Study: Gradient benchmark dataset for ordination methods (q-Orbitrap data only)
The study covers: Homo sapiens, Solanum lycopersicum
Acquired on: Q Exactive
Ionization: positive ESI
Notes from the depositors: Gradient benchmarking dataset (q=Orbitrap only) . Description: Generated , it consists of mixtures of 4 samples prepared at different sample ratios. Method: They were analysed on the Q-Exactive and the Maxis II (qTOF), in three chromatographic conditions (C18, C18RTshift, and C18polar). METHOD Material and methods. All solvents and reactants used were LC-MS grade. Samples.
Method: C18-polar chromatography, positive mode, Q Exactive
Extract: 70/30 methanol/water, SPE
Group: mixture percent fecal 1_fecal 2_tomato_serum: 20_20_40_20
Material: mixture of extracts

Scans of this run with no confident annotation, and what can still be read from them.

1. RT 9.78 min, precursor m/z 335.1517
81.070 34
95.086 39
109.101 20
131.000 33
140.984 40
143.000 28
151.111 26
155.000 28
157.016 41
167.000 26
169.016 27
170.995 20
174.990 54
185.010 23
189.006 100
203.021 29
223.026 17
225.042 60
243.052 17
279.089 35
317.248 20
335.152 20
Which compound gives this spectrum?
Reads as nickel adduct ion (NiC16H27N3O+). A better scan would help confirm this.

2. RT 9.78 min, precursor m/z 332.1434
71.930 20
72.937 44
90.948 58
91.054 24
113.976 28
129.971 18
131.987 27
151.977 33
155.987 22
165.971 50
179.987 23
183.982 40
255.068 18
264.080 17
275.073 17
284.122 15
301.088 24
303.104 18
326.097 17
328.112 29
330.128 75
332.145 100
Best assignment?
Reads as iron adduct ion (FeC18H28O2+).

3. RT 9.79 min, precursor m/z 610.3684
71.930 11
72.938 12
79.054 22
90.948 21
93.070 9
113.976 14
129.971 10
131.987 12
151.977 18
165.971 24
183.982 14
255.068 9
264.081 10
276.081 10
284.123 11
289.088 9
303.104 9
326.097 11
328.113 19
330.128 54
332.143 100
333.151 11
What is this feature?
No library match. Formula: undetermined. Fragments with one fitting formula: 93.070 C7H9+, 79.054 C6H7+.

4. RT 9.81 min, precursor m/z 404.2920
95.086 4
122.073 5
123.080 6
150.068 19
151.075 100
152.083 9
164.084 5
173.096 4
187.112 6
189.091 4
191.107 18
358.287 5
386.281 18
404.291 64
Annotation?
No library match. Tentative formulas, best first: C21H43NO4P+ 0.43; C23H38N3O3+ 0.42. Precursor loses H2O to 386.281. Fragments with one fitting formula: 151.075 C9H11O2+, 123.080 C8H11O+.

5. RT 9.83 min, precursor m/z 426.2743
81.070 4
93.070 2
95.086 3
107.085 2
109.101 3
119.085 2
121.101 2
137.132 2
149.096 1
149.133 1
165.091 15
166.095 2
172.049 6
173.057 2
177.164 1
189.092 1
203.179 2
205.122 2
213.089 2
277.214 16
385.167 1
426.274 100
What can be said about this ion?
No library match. Formula: undetermined. Fragments with one fitting formula: 165.091 C10H13O2+, 149.133 C11H17+, 149.096 C10H13O+, 137.132 C10H17+, 119.085 C9H11+, 109.101 C8H13+, 107.085 C8H11+, 95.086 C7H11+, 93.070 C7H9+, 81.070 C6H9+.

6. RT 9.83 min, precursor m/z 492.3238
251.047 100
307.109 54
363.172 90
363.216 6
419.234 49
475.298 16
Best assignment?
[M+NH4]+ of C28H43O4P; a weak lead is bis(2,4-ditert-butylphenyl) hydrogen phosphate, CC(C)(C)c1ccc(OP(=O)(O)Oc2ccc(C(C)(C)C)cc2C(C)(C)C)c(C(C)(C)C)c1 or something close to it. Likely class: Organic phosphoric acids and derivatives.
Peak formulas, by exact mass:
  251.047 C12H12O4P+
  307.109 C16H20O4P+
  363.172 C20H28O4P+
  419.234 C24H36O4P+ (loss of C4H11N)
  475.298 C28H44O4P+ (loss of NH3)
Ranked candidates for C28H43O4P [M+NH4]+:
  bis(2,4-ditert-butylphenyl) hydrogen phosphate, CC(C)(C)c1ccc(OP(=O)(O)Oc2ccc(C(C)(C)C)cc2C(C)(C)C)c(C(C)(C)C)c1 0.37
  bis(2,6-ditert-butylphenyl) hydrogen phosphate, CC(C)(C)c1cccc(C(C)(C)C)c1OP(=O)(O)Oc1c(C(C)(C)C)cccc1C(C)(C)C 0.04
  bis(3,5-ditert-butylphenyl) hydrogen phosphate, CC(C)(C)c1cc(OP(=O)(O)Oc2cc(C(C)(C)C)cc(C(C)(C)C)c2)cc(C(C)(C)C)c1 0.03
  other 0.56

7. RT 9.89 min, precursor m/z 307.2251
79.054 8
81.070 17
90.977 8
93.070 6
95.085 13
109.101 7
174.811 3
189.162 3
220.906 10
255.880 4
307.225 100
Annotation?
Tentative composition C17H32NaO3+. Another ion of the same compound would help confirm this.
Peak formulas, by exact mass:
  79.054 C6H7+
  81.070 C6H9+
  93.070 C7H9+
  95.085 C7H11+
  109.101 C8H13+
  307.225 C17H32NaO3+ (precursor)

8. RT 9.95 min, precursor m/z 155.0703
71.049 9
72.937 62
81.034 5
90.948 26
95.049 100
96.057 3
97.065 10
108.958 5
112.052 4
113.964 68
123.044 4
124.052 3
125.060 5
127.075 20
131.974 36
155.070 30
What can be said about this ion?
Composition C8H11O3+; not identified further. Some main peaks are unassigned, so the spectrum may be mixed.

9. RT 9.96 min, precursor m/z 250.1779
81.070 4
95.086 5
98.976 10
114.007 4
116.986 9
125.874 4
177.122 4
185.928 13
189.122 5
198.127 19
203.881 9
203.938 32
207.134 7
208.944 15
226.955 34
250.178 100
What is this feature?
Likely inorganic or metal-containing ion.

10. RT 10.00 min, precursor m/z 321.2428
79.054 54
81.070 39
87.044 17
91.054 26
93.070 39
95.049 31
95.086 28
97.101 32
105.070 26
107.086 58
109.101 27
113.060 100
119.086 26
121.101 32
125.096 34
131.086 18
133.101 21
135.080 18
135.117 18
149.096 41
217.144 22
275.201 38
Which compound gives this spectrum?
Tentatively the lipid FA 18:4;O ethyl ester (C20H32O3, [M+H]+).
Peak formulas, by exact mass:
  79.054 C6H7+
  81.070 C6H9+
  87.044 C4H7O2+
  91.054 C7H7+
  93.070 C7H9+
  95.049 C6H7O+
  95.086 C7H11+
  97.101 C7H13+
  105.070 C8H9+
  107.086 C8H11+
  109.101 C8H13+
  113.060 C6H9O2+
  119.086 C9H11+
  125.096 C8H13O+
  131.086 C10H11+
  133.101 C10H13+
  135.080 C9H11O+
  149.096 C10H13O+
  275.201 C18H27O2+ (loss of C2H6O)

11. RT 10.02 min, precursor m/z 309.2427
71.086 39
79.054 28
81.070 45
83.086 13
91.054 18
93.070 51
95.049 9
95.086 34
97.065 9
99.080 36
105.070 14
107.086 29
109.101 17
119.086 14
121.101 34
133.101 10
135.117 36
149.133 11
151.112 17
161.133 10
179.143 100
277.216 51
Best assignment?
Tentatively the lipid FA 18:3;O methyl ester (C19H32O3, [M+H]+).
Peak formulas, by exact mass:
  71.086 C5H11+
  79.054 C6H7+
  81.070 C6H9+
  83.086 C6H11+
  91.054 C7H7+
  93.070 C7H9+
  95.049 C6H7O+
  95.086 C7H11+
  97.065 C6H9O+
  99.080 C6H11O+
  105.070 C8H9+
  107.086 C8H11+
  109.101 C8H13+
  119.086 C9H11+
  133.101 C10H13+
  149.133 C11H17+
  151.112 C10H15O+
  161.133 C12H17+
  179.143 C12H19O+
  277.216 C18H29O2+ (loss of CH4O)

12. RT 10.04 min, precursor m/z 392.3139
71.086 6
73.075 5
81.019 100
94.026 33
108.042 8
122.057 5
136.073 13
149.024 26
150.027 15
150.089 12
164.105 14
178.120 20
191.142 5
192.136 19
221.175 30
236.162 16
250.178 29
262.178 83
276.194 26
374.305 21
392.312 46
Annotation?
Tentative composition C22H43NNaO3+.
Peak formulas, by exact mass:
  71.086 C5H11+
  94.026 C3H5NNaO+
  108.042 C4H7NNaO+
  122.057 C5H9NNaO+
  136.073 C6H11NNaO+
  150.089 C7H13NNaO+
  164.105 C8H15NNaO+
  178.120 C9H17NNaO+
  191.142 C11H20NaO+
  192.136 C10H19NNaO+
  236.162 C12H23NNaO2+
  250.178 C13H25NNaO2+
  262.178 C14H25NNaO2+
  276.194 C15H27NNaO2+
  392.312 C22H43NNaO3+ (precursor)

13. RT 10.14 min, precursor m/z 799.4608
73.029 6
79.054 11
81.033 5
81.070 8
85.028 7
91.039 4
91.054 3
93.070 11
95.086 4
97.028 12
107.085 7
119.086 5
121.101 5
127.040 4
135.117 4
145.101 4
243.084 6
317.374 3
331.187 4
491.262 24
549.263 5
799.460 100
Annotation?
Ion C43H68NaO12+, likely [M+Na]+ of C43H68O12; structure open. Another ion of the same compound would help confirm this.
Peak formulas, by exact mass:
  73.029 C3H5O2+
  79.054 C6H7+
  81.033 C5H5O+
  81.070 C6H9+
  85.028 C4H5O2+
  91.039 C3H7O3+
  91.054 C7H7+
  93.070 C7H9+
  95.086 C7H11+
  97.028 C5H5O2+
  107.085 C8H11+
  119.086 C9H11+
  127.040 C6H7O3+
  145.101 C11H13+
  243.084 C9H16NaO6+
  331.187 C18H28NaO4+
  799.460 C43H68NaO12+ (precursor)

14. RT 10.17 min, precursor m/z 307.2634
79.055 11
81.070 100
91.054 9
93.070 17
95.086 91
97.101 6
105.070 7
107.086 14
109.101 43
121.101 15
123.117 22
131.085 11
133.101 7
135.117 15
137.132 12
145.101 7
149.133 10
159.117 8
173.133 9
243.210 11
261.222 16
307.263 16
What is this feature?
Ion C20H35O2+, likely [M+H]+ of C20H34O2; structure open. Likely class: Fatty Acyls.
Peak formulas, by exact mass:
  79.055 C6H7+
  81.070 C6H9+
  91.054 C7H7+
  93.070 C7H9+
  95.086 C7H11+
  97.101 C7H13+
  105.070 C8H9+
  107.086 C8H11+
  109.101 C8H13+
  123.117 C9H15+
  131.085 C10H11+
  133.101 C10H13+
  137.132 C10H17+
  145.101 C11H13+
  149.133 C11H17+
  159.117 C12H15+
  243.210 C18H27+ (loss of C2H8O2)
  261.222 C18H29O+ (loss of C2H6O)
  307.263 C20H35O2+ (precursor)

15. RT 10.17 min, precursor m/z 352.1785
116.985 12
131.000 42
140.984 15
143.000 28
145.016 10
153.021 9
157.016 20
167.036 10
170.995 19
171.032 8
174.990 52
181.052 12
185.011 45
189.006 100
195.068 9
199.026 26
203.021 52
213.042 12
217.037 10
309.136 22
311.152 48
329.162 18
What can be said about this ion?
Likely metal adduct ion.

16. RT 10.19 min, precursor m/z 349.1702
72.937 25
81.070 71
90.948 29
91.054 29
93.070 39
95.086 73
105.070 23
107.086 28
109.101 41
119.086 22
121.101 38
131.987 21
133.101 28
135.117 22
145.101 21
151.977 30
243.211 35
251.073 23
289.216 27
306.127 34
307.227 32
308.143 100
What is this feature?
Reads as iron adduct ion (FeC18H31NO2+). A better scan would help confirm this.

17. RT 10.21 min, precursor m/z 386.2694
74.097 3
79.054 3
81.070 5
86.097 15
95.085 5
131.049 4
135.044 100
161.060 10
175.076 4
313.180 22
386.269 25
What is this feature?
[M+H]+ of C24H35NO3; a weak lead is CC(C)CNC(=O)C=CCCCCCCCCC=Cc1ccc2c(c1)OCO2 or something close to it.
Peak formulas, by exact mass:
  81.070 C6H9+
  86.097 C5H12N+
  95.085 C7H11+
  131.049 C9H7O+
  135.044 C8H7O2+
  161.060 C10H9O2+
  175.076 C11H11O2+
  313.180 C20H25O3+ (loss of C4H11N)
  386.269 C24H36NO3+ (precursor)
Ranked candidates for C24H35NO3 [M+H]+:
  CC(C)CNC(=O)C=CCCCCCCCCC=Cc1ccc2c(c1)OCO2 0.33
  other 0.67

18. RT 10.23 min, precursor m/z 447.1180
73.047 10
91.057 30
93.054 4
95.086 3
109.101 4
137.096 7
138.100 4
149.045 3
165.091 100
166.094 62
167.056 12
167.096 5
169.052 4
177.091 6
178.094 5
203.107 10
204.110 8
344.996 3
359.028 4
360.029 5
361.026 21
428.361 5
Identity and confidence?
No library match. Tentative formulas, best first: C16H23N4O9S+ 0.36. Fragments with one fitting formula: 165.091 C10H13O2+, 137.096 C9H13O+.

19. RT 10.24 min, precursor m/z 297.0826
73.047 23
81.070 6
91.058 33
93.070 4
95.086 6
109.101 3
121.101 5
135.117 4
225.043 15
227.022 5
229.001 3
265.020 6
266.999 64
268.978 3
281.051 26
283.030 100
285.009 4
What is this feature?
Reads as iron adduct ion (FeC10H25O4S+).

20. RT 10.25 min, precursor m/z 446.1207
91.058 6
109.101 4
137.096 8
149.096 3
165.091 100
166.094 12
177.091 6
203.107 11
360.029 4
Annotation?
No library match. Tentative formulas, best first: C21H24N3O4S2+ 0.76. Top candidate: [M+H]+ of C21H23N3O4S2. Under C21H24N3O4S2+: assigned ions: 203.107 C13H15O2+, 177.091 C11H13O2+, 165.091 C10H13O2+, 137.096 C9H13O+, 91.058 C4H11S+.

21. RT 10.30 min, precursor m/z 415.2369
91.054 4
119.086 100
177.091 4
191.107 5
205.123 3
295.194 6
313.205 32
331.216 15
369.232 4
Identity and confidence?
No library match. Tentative formulas, best first: C19H35N4O4S+ 0.09. Fragments with one fitting formula: 119.086 C9H11+.

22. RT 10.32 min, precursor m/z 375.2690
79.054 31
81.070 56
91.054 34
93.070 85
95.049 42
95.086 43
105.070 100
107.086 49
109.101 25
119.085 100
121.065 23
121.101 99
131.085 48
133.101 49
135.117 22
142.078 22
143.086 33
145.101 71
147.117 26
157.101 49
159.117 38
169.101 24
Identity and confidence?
Tentative composition C27H35O+.
Peak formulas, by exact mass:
  79.054 C6H7+
  81.070 C6H9+
  91.054 C7H7+
  93.070 C7H9+
  95.049 C6H7O+
  95.086 C7H11+
  105.070 C8H9+
  107.086 C8H11+
  109.101 C8H13+
  119.085 C9H11+
  121.065 C8H9O+
  131.085 C10H11+
  133.101 C10H13+
  142.078 C11H10+•
  143.086 C11H11+
  145.101 C11H13+
  147.117 C11H15+
  157.101 C12H13+
  159.117 C12H15+
  169.101 C13H13+
Ranked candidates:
  3-hydroxy-10'-apo-alpha-carotenal, CC(C=CC=O)=CC=CC=C(C)C=CC=C(C)C=CC1C(C)=CC(O)CC1(C)C as [M+H-H2O]+ 0.13
  CC(C=CC=O)=CC=CC=C(C)C=CC=C(C)C=CC1C(C)=CC=CC1(C)C as [M+H]+ (in silico) 0.09
  other 0.78
